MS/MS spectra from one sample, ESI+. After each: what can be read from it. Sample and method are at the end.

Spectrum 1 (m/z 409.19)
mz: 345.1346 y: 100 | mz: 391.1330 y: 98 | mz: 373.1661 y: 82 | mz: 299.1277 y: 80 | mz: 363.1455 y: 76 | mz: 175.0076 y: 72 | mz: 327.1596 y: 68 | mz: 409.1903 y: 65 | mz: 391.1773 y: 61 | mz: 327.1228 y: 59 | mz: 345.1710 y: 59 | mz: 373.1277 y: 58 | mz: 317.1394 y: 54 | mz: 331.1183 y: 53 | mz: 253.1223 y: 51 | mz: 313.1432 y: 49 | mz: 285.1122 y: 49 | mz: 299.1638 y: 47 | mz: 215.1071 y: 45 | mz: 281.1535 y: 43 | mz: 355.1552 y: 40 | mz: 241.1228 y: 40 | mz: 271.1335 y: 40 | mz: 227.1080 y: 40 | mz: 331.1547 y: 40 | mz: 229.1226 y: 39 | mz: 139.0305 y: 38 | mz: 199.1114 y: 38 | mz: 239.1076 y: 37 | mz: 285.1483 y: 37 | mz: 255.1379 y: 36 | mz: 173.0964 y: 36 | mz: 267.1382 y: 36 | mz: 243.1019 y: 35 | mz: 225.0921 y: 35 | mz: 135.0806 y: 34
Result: Probably not a sample metabolite as such: calcium adduct ion, CaC17H36NO5Cl+. This scan alone may not settle the call. Retention time: 5.2 min.

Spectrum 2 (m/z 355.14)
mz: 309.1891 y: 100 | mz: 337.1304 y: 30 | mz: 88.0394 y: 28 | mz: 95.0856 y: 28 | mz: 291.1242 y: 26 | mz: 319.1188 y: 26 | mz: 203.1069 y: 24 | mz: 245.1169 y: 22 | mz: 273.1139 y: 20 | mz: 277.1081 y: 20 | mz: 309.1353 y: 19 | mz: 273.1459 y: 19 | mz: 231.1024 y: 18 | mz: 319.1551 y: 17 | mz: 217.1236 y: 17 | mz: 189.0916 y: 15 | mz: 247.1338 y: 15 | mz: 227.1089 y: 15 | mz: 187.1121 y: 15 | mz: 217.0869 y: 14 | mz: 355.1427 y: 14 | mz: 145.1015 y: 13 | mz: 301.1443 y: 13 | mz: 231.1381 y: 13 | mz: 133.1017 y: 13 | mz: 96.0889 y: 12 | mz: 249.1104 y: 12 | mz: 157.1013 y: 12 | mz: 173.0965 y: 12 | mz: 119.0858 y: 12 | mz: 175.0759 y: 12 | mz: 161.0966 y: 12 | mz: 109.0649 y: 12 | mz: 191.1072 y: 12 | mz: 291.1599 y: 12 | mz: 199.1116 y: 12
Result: Small ions: 145.1015 C11H13+, 133.1017 C10H13+, 119.0858 C9H11+, 95.0856 C7H11+, 88.0394 C3H6NO2+. Retention time: 5.2 min.

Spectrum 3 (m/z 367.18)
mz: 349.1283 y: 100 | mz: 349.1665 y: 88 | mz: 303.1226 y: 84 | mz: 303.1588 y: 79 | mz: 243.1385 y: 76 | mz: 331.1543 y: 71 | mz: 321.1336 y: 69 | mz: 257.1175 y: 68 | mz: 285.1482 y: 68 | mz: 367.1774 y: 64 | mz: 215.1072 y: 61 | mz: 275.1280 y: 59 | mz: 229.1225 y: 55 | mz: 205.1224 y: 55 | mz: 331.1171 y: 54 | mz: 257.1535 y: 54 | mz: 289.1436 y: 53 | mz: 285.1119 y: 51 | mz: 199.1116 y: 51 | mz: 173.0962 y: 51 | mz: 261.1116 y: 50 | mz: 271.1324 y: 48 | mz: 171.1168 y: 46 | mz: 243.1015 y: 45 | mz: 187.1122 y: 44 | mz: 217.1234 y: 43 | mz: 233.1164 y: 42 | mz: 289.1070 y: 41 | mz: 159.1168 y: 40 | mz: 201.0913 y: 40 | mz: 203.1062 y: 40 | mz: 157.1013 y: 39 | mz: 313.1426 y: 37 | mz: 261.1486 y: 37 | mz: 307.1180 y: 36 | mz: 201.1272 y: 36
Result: Probably not a sample metabolite as such: calcium adduct ion, CaC18H31O5+. Retention time: 5.2 min.

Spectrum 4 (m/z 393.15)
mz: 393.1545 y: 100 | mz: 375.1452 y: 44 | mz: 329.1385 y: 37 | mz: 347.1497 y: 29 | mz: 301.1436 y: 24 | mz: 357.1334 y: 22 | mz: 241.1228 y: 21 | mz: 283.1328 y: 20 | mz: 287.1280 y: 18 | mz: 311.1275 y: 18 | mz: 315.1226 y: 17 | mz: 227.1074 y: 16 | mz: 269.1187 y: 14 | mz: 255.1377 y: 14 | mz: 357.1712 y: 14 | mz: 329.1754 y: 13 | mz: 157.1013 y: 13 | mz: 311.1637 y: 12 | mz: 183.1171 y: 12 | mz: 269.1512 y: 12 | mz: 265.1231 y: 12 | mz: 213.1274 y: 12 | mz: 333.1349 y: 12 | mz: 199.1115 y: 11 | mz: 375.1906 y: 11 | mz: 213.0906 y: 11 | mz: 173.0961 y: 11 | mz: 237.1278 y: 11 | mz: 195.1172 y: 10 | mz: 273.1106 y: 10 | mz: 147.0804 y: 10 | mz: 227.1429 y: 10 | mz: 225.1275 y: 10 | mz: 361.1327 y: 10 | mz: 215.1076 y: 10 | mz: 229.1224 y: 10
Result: Probably not a sample metabolite as such: calcium adduct ion, CaC15H31NO6S+. Retention time: 5.3 min.

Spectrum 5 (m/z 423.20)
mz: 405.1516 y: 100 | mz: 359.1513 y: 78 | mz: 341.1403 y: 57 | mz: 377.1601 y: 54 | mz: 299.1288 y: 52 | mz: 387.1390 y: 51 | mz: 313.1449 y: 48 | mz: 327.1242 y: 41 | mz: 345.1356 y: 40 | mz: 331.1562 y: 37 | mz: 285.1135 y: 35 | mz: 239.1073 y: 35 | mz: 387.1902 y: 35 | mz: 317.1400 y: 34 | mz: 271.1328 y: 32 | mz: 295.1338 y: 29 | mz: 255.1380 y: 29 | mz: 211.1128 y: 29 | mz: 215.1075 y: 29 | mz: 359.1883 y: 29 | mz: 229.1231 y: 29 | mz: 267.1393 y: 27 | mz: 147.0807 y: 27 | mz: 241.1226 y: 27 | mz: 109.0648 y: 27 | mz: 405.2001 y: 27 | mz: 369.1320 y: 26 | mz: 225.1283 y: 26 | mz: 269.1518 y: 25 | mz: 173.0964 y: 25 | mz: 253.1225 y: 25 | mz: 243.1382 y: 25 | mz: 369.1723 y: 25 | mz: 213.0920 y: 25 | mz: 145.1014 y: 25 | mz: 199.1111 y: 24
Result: Small ions: 145.1014 C11H13+. Retention time: 5.3 min.

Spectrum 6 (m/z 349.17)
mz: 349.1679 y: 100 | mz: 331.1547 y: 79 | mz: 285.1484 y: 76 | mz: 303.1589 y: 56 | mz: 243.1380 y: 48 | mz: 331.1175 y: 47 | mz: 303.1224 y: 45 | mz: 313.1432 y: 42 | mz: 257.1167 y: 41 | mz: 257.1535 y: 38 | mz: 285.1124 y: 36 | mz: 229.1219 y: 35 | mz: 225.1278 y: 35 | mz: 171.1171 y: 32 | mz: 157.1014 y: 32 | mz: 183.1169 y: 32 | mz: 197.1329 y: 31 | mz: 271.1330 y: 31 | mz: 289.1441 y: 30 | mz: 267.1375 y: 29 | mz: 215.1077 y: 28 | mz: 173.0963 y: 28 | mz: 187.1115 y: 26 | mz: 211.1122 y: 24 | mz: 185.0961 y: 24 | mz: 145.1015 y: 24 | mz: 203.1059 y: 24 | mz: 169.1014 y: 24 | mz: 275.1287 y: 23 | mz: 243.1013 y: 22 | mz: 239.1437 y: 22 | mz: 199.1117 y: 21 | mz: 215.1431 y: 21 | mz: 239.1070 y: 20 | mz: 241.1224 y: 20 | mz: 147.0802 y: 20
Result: Small ions: 171.1171 C13H15+, 169.1014 C13H13+, 145.1015 C11H13+. Retention time: 5.4 min.

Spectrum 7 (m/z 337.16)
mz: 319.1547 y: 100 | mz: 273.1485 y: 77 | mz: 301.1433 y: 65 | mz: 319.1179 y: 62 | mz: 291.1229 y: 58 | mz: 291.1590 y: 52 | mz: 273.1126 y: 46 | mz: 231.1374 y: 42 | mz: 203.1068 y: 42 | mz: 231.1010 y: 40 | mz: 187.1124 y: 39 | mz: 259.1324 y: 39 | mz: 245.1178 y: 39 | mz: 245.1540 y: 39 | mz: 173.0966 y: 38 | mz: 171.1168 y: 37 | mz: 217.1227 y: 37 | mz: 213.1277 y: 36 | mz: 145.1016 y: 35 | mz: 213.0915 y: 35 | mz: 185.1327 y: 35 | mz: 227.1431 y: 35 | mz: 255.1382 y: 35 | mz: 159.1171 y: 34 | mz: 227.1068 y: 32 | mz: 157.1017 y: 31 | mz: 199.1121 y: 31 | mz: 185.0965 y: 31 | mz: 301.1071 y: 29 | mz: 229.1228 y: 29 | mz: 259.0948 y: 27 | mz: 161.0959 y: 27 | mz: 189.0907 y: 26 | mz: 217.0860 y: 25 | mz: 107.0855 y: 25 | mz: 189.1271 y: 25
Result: Probably not a sample metabolite as such: calcium adduct ion, CaC13H31NO4S+. Retention time: 5.4 min.

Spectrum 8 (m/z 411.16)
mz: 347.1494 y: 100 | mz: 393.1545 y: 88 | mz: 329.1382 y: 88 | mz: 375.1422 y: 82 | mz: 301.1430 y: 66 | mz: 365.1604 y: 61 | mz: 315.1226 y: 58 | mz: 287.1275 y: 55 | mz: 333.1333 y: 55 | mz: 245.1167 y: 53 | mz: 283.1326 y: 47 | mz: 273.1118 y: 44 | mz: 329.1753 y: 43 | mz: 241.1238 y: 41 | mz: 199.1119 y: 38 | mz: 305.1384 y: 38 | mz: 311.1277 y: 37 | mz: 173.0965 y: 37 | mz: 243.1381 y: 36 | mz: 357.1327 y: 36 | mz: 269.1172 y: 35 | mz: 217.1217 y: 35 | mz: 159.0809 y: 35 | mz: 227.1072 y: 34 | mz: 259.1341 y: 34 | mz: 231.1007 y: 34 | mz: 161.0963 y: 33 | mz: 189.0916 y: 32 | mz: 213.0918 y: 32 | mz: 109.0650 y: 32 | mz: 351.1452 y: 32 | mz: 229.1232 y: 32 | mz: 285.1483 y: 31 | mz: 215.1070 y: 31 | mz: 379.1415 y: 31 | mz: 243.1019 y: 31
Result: Reads as metal adduct ion. Retention time: 5.4 min.

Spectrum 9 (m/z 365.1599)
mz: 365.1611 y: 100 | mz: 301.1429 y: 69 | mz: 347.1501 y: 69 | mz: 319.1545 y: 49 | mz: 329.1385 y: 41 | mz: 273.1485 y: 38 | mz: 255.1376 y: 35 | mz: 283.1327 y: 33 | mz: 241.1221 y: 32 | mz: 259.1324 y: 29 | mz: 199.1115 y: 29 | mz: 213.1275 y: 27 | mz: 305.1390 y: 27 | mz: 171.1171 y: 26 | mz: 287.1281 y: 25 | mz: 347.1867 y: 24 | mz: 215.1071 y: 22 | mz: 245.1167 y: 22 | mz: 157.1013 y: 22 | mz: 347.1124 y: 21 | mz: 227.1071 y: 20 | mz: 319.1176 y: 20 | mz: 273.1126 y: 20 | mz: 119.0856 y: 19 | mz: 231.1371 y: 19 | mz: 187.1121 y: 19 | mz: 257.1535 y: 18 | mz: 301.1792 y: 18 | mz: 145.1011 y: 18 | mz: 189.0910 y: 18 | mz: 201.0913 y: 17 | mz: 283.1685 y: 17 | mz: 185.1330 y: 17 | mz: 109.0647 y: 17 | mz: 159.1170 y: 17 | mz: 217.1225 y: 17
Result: Small ions: 171.1171 C13H15+, 159.1170 C12H15+, 145.1011 C11H13+, 119.0856 C9H11+. Retention time: 5.4 min.

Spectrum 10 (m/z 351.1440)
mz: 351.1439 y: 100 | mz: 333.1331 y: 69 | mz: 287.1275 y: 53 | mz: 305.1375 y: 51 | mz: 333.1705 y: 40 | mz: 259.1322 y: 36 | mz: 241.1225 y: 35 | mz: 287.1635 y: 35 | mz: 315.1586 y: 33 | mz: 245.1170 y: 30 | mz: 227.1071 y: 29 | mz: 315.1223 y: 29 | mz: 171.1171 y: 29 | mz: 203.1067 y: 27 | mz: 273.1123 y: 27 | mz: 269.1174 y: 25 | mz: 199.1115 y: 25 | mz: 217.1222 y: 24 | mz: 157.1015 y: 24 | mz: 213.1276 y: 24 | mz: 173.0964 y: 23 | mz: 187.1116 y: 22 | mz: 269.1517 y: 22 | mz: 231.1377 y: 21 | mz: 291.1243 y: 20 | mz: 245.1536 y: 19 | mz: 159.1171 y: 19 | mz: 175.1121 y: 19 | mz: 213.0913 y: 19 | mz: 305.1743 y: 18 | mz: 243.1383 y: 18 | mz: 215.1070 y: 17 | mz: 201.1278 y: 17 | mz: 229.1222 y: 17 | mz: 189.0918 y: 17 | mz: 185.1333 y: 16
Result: Small ions: 171.1171 C13H15+, 159.1171 C12H15+. Retention time: 5.4 min.

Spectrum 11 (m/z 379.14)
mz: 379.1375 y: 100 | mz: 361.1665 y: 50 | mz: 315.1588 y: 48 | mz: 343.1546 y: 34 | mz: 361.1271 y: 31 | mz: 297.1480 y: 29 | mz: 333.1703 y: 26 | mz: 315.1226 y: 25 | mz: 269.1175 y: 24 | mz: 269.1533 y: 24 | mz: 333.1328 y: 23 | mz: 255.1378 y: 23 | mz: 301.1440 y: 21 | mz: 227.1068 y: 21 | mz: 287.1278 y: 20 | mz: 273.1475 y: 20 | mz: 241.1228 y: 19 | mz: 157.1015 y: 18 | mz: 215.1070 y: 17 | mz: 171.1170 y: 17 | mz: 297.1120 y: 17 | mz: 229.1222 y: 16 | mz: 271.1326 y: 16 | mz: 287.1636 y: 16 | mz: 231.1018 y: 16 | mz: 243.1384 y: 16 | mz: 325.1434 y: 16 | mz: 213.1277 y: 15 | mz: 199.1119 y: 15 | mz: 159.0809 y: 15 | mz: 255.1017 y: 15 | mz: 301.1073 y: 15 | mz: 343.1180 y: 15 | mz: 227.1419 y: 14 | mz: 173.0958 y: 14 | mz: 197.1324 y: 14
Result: Small ions: 171.1170 C13H15+. Retention time: 5.5 min.

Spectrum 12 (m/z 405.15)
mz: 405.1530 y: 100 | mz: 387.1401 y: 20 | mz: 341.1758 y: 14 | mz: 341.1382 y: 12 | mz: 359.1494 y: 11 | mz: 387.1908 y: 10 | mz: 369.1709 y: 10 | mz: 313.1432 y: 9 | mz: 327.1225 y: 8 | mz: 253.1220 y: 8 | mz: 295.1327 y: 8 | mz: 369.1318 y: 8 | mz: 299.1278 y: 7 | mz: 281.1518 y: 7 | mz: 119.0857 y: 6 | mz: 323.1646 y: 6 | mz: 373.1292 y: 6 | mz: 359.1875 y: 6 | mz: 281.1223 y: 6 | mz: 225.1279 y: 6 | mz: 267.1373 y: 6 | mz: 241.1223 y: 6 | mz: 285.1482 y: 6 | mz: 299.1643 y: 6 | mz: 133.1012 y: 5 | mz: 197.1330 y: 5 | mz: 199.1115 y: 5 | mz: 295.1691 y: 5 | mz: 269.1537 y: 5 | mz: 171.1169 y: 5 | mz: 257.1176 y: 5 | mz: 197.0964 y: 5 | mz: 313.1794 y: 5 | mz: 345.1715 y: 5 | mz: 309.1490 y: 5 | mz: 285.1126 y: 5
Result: Reads as metal adduct ion. Retention time: 5.6 min.

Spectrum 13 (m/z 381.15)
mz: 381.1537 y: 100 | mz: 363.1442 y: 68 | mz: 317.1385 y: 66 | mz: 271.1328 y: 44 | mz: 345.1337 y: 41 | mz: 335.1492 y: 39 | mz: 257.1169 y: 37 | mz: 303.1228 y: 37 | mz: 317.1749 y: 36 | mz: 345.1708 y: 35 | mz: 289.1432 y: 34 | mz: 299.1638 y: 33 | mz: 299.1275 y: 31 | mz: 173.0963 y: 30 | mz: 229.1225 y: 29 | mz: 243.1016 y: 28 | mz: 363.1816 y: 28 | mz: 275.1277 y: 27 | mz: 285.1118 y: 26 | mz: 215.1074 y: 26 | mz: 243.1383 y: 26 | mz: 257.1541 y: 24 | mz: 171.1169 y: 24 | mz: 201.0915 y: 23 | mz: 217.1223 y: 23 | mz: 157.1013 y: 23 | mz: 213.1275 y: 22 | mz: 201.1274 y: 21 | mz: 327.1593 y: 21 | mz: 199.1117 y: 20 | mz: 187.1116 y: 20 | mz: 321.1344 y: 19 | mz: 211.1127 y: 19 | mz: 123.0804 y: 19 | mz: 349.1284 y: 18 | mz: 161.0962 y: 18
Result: Small ions: 171.1169 C13H15+. Retention time: 5.6 min.

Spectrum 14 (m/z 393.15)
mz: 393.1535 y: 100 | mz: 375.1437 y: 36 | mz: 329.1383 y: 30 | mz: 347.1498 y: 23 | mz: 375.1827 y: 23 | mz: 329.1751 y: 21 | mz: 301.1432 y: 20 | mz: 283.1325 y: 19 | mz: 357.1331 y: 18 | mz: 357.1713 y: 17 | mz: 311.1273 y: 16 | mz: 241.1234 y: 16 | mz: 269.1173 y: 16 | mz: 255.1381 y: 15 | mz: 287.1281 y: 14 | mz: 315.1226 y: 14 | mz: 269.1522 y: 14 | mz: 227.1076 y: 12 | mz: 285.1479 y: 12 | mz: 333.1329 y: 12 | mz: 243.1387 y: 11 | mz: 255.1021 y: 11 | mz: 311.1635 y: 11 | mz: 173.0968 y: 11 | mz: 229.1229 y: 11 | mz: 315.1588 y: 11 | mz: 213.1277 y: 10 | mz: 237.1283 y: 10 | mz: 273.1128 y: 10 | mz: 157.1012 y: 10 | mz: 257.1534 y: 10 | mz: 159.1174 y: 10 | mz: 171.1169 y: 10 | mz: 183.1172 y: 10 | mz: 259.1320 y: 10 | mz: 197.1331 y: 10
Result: Probably not a sample metabolite as such: calcium adduct ion, CaC15H31NO6S+. Retention time: 5.6 min.

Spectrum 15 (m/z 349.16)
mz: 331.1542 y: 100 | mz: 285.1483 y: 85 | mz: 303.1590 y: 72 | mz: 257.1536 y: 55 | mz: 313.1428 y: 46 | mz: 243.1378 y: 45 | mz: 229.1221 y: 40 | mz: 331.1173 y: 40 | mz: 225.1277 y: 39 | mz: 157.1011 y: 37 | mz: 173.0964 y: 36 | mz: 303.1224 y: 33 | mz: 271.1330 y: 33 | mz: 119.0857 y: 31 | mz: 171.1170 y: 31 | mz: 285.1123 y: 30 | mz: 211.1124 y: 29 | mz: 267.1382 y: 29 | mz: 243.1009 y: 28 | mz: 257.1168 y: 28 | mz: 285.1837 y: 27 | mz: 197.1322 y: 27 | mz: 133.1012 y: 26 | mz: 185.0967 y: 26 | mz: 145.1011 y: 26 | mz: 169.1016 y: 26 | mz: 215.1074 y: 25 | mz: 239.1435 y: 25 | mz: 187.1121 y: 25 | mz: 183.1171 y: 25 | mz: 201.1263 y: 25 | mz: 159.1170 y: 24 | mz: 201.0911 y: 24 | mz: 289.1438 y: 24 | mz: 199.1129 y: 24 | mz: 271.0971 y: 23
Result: Small ions: 171.1170 C13H15+, 169.1016 C13H13+, 159.1170 C12H15+, 145.1011 C11H13+, 133.1012 C10H13+, 119.0857 C9H11+. Retention time: 5.7 min.

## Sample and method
Source given for the study: environmental samples
Mass spectrometer: Q Exactive
Preparation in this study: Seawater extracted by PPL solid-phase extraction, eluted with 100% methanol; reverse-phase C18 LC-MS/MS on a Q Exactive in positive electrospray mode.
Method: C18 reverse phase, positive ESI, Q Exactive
Material: seawater dissolved organic matter
Extract: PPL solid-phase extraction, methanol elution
Latitude and longitude as deposited: 34.85 N, 121.52 W
Study: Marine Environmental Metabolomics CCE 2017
